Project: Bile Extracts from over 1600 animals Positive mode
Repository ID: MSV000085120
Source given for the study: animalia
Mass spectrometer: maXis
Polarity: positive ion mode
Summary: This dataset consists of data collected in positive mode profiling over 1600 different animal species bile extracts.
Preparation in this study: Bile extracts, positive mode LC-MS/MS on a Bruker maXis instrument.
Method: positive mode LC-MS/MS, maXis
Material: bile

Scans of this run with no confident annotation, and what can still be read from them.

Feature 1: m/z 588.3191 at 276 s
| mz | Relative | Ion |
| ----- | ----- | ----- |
| 534.291 | 100 | C29H44NO6S+ (loss of 3 H2O) |
| 535.294 | 41 |  |
| 251.179 | 37 | C19H23+ |
| 552.297 | 33 | C29H46NO7S+ (loss of 2 H2O) |
| 252.051 | 24 |  |
| 498.266 | 23 |  |
| 536.292 | 23 | C25H46NO9S+ (loss of C4H4) |
| 213.167 | 22 | C13H25S+ |
| 516.273 | 20 |  |
| 126.028 | 19 |  |
| 295.239 | 19 | C22H31+ |
| 518.288 | 18 |  |
| 145.106 | 17 |  |
| 262.072 | 14 |  |
| 381.275 | 13 | C26H37O2+ |
| 201.170 | 13 |  |
| 197.136 | 13 | C12H21S+ |
| 187.153 | 12 | C11H23S+ |
| 280.090 | 12 |  |
| 500.270 | 11 | C25H42NO7S+ (loss of C4H8O2) |
| 241.195 | 11 | C18H25+ |
| 349.258 | 10 |  |
| 252.187 | 10 |  |
| 391.260 | 10 | C27H35O2+ |
| 159.124 | 10 |  |
| 499.265 | 9 |  |
| 211.152 | 9 | C13H23S+ |
| 553.291 | 9 |  |
ID: Ion formula probably C29H50NO9S+. Likely class: Steroids and steroid derivatives. Estimated probability 0.89.

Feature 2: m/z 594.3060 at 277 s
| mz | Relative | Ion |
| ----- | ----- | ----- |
| 540.274 | 100 |  |
| 148.007 | 68 | C4H6NO3S+ |
| 415.257 | 51 |  |
| 541.279 | 33 |  |
| 522.263 | 31 |  |
| 558.281 | 26 |  |
| 542.282 | 20 |  |
| 576.297 | 17 | C29H47NNaO7S+ (loss of H2O) |
| 258.046 | 17 |  |
| 319.242 | 15 |  |
| 416.259 | 15 |  |
| 523.272 | 14 |  |
| 559.276 | 9 |  |
| 524.282 | 9 |  |
| 577.285 | 8 |  |
| 347.278 | 8 |  |
| 451.281 | 7 |  |
| 594.306 | 7 | C29H49NNaO8S+ precursor |
| 552.227 | 6 |  |
| 576.139 | 6 |  |
| 469.279 | 6 |  |
| 150.008 | 5 |  |
| 415.184 | 5 |  |
| 432.182 | 5 | C21H31NNaO5S+ |
| 540.113 | 5 |  |
| 389.287 | 5 |  |
| 147.966 | 5 | CH3NNaO4S+ |
| 173.977 | 4 |  |
ID: Ion C29H49NNaO8S+, likely [M+Na]+ of C29H49NO8S; structure open. This scan alone may not settle the call. Estimated probability 0.91.
Ranked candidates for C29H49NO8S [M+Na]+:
- CC(C(=O)CCC(C)C1CCC2C3C(O)CC4CC(O)CCC4(C)C3CC(O)C12C)C(=O)NCCS(=O)(=O)O (in silico) 0.10
- none of these 0.90

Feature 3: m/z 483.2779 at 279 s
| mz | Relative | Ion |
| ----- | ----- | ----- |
| 385.313 | 100 | C26H41O2+ (loss of H2O4S) |
| 403.320 | 62 | C26H43O3+ (loss of SO3) |
| 147.123 | 59 |  |
| 199.157 | 53 |  |
| 145.105 | 47 | C8H17S+ |
| 159.121 | 43 | C9H19S+ |
| 215.180 | 41 | C16H23+ |
| 185.137 | 40 | C11H21S+ |
| 126.025 | 39 |  |
| 386.306 | 36 |  |
| 161.140 | 36 |  |
| 255.209 | 35 | C19H27+ |
| 367.298 | 34 |  |
| 173.134 | 34 | C13H17+ |
| 213.166 | 32 | C13H25S+ |
| 241.199 | 30 | C15H29S+ |
| 201.162 | 30 | C15H21+ |
| 187.150 | 24 | C11H23S+ |
| 109.108 | 24 |  |
| 227.183 | 24 | C14H27S+ |
| 121.105 | 24 |  |
| 253.194 | 24 | C19H25+ |
| 211.149 | 22 |  |
| 157.103 | 22 | C9H17S+ |
| 209.129 | 20 |  |
| 133.107 | 20 |  |
| 107.090 | 20 |  |
| 273.226 | 19 | C16H33OS+ |
ID: Ion C26H43O6S+, likely [M+H-2H2O]+ of C26H46O8S; structure open. This scan alone may not settle the call. Estimated probability 0.87.

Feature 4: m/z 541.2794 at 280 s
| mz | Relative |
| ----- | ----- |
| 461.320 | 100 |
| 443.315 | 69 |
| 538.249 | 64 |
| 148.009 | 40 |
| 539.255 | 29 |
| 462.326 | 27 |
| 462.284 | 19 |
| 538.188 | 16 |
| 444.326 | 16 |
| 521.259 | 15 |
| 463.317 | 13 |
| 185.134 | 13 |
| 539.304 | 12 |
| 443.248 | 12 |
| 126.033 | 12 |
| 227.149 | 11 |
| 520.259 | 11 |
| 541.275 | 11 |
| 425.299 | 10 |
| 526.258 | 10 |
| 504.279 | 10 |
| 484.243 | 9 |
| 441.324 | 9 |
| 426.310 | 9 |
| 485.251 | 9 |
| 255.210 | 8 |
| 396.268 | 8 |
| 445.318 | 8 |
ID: Ion C26H46NaO8S+, likely [M+Na]+ of C26H46O8S; structure open. Some main peaks are unassigned, so the spectrum may be mixed.

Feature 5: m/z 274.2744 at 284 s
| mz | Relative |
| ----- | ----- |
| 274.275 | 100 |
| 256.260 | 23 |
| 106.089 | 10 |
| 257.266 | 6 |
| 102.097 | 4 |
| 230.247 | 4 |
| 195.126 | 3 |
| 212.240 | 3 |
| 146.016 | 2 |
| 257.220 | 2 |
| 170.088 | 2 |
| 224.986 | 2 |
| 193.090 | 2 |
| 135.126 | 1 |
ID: Ion formula C16H36NO2+; adduct and structure open. This scan alone may not settle the call.

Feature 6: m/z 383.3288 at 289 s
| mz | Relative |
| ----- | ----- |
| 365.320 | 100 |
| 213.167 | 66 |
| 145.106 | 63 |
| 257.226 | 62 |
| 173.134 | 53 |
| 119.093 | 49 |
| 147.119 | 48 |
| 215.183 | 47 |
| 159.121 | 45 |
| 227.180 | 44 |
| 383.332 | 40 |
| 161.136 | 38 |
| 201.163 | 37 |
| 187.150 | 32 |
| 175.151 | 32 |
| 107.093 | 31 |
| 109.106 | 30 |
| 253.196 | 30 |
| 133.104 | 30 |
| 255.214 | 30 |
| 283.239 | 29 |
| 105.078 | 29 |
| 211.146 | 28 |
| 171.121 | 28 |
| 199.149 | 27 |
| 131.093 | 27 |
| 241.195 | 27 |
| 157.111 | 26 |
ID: Ion formula C27H43O+; adduct and structure open. Some main peaks are unassigned, so the spectrum may be mixed.

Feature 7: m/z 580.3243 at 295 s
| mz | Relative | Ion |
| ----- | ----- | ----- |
| 148.008 | 100 | C4H6NO3S+ |
| 526.296 | 53 |  |
| 544.306 | 21 |  |
| 527.304 | 14 |  |
| 149.006 | 14 |  |
| 545.317 | 11 |  |
| 562.328 | 11 |  |
| 528.314 | 9 |  |
| 297.127 | 7 |  |
| 142.947 | 7 |  |
| 400.296 | 6 |  |
| 524.289 | 6 |  |
| 578.289 | 6 |  |
| 441.333 | 6 |  |
| 577.277 | 5 |  |
| 539.261 | 5 |  |
| 127.033 | 5 |  |
| 563.300 | 5 | C29H48NaO7S+ (loss of NH3) |
| 545.282 | 4 |  |
| 580.331 | 4 | C29H51NNaO7S+ precursor |
| 538.178 | 4 |  |
| 457.315 | 4 |  |
| 150.003 | 4 | C3H4NO6+ |
| 149.963 | 4 |  |
| 390.153 | 4 |  |
| 542.287 | 4 |  |
| 402.287 | 4 |  |
| 543.274 | 4 |  |
ID: Ion C29H51NNaO7S+, likely [M+Na]+ of C29H51NO7S; structure open. Estimated probability 0.82.
Ranked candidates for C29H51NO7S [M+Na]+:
- CC(CCCC(C)C1CCC2C3C(O)CC4CC(O)CC(O)C4(C)C3CCC12C)C(=O)NCCS(=O)(=O)O 0.05
- CC(CCCC(C)C1CCC2C3C(O)CC4CC(O)CCC4(C)C3CC(O)C12C)C(=O)NCCS(=O)(=O)O 0.05
- none of these 0.90

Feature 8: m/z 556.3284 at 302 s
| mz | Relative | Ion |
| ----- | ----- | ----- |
| 502.301 | 100 | C29H44NO4S+ (loss of 3 H2O) |
| 236.062 | 88 |  |
| 321.258 | 59 | C21H37S+ |
| 126.028 | 57 |  |
| 554.243 | 43 |  |
| 187.152 | 41 | C11H23S+ |
| 215.181 | 31 |  |
| 201.172 | 29 |  |
| 173.136 | 26 | C10H21S+ |
| 521.309 | 23 |  |
| 520.293 | 23 |  |
| 340.158 | 22 | C17H26NO4S+ |
| 161.132 | 21 | C12H17+ |
| 502.253 | 21 |  |
| 503.300 | 21 | C26H47O7S+ (loss of C3H3N) |
| 322.258 | 20 |  |
| 264.090 | 20 | C10H18NO5S+ |
| 377.272 | 19 | C20H41O4S+ |
| 133.104 | 18 | C7H17S+ |
| 175.152 | 18 | C10H23S+ |
| 297.258 | 17 |  |
| 255.206 | 15 |  |
| 504.295 | 15 | C25H46NO7S+ (loss of C4H4) |
| 95.095 | 14 |  |
| 253.190 | 14 |  |
| 199.145 | 14 |  |
| 211.153 | 14 | C13H23S+ |
| 213.171 | 13 |  |
ID: Ion formula probably C29H50NO7S+. Estimated probability 0.83.

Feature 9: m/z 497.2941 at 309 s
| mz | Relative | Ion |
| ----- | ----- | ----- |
| 381.318 | 100 | C24H45OS+ |
| 382.313 | 32 |  |
| 363.302 | 29 |  |
| 145.101 | 25 | C11H13+ |
| 271.201 | 23 |  |
| 311.269 | 21 |  |
| 147.119 | 20 | C8H19S+ |
| 159.122 | 19 |  |
| 201.166 | 18 | C12H25S+ |
| 243.165 | 18 |  |
| 229.160 | 17 |  |
| 269.192 | 17 |  |
| 109.107 | 17 |  |
| 211.150 | 16 | C13H23S+ |
| 133.108 | 16 |  |
| 253.195 | 15 | C19H25+ |
| 203.178 | 15 | C15H23+ |
| 163.151 | 13 |  |
| 297.221 | 13 | C21H29O+ |
| 199.150 | 13 | C12H23S+ |
| 381.245 | 12 |  |
| 215.179 | 12 | C16H23+ |
| 257.193 | 12 | C15H29OS+ |
| 169.108 | 12 |  |
| 126.027 | 12 |  |
| 364.315 | 12 |  |
| 229.139 | 12 |  |
| 239.176 | 11 |  |
ID: Ion formula probably C27H45O6S+. Estimated probability 0.73.
Ranked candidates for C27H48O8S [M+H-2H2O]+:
- CC(CCCC(C)(O)COS(=O)(=O)O)C1CCC2C3C(O)CC4CC(O)CCC4(C)C3CC(O)C12C 0.24
- none of these 0.76

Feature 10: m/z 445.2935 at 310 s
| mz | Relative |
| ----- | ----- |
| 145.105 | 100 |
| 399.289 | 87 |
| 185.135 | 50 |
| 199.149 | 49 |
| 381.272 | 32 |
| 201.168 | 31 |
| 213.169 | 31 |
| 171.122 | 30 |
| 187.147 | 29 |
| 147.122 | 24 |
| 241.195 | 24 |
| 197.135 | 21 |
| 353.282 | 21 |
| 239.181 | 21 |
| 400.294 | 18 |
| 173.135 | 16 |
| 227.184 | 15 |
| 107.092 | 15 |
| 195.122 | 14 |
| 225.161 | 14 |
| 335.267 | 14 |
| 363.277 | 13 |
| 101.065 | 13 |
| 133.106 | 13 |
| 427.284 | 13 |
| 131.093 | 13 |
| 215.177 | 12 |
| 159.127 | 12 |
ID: Ion formula probably C27H41O5+. Some main peaks are unassigned, so the spectrum may be mixed.

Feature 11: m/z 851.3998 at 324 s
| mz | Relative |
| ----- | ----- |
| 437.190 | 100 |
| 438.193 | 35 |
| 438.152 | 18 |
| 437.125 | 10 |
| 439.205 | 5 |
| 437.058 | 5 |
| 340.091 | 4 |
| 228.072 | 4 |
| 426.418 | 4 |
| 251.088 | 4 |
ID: Ion formula probably C48H60NaO12+. This scan alone may not settle the call. Estimated probability 0.77.
Ranked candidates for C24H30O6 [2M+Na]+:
- Eplerenone, COC(=O)C1CC2=CC(=O)CCC2(C)C23OC2CC2(C)C(CCC24CCC(=O)O4)C13 0.30
- none of these 0.70

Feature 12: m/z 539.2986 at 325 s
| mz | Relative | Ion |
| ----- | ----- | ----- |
| 459.339 | 100 | C27H48NaO4+ (loss of SO3) |
| 441.327 | 62 |  |
| 460.340 | 25 |  |
| 484.255 | 21 |  |
| 442.311 | 19 |  |
| 148.010 | 16 |  |
| 460.294 | 14 |  |
| 441.263 | 10 |  |
| 142.946 | 10 |  |
| 502.259 | 10 |  |
| 413.270 | 9 |  |
| 175.151 | 8 | C10H23S+ |
| 215.183 | 8 | C13H27S+ |
| 461.353 | 7 |  |
| 443.343 | 7 |  |
| 377.235 | 6 | C19H37O5S+ |
| 506.309 | 6 |  |
| 337.254 | 6 |  |
| 356.244 | 6 |  |
| 396.252 | 6 |  |
| 257.185 | 6 | C16H26NaO+ |
| 502.199 | 6 |  |
| 309.248 | 6 |  |
| 147.118 | 5 |  |
| 200.166 | 5 |  |
| 239.179 | 5 |  |
| 319.246 | 5 |  |
| 213.156 | 5 |  |
ID: Ion formula probably C27H48NaO7S+. Estimated probability 0.79.

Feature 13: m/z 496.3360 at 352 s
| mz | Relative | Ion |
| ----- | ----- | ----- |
| 184.074 | 100 |  |
| 104.114 | 17 |  |
| 125.005 | 15 |  |
| 496.336 | 11 | C24H51NO7P+ precursor |
| 185.085 | 10 |  |
| 199.133 | 7 | C11H19O3+ |
| 274.887 | 7 |  |
| 147.109 | 7 |  |
| 197.137 | 7 |  |
| 123.120 | 7 |  |
| 239.183 | 6 |  |
| 187.153 | 6 |  |
| 333.136 | 6 |  |
| 345.229 | 5 |  |
ID: Ion formula C24H51NO7P+; adduct and structure open. This scan alone may not settle the call. Estimated probability 0.98.

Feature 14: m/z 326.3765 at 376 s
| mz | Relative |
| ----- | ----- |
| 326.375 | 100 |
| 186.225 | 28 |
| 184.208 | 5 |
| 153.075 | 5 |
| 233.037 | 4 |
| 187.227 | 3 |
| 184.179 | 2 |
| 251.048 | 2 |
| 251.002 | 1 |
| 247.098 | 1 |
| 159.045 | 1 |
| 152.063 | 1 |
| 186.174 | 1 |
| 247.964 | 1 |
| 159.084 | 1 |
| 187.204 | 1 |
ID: Ion formula probably C22H48N+.

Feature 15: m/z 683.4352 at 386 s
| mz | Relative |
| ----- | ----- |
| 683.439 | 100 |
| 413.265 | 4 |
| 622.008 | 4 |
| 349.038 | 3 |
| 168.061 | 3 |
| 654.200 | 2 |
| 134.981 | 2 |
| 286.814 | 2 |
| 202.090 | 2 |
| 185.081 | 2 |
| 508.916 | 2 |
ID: Ion formula probably C35H64NaO11+. This ion alone may not settle the call.
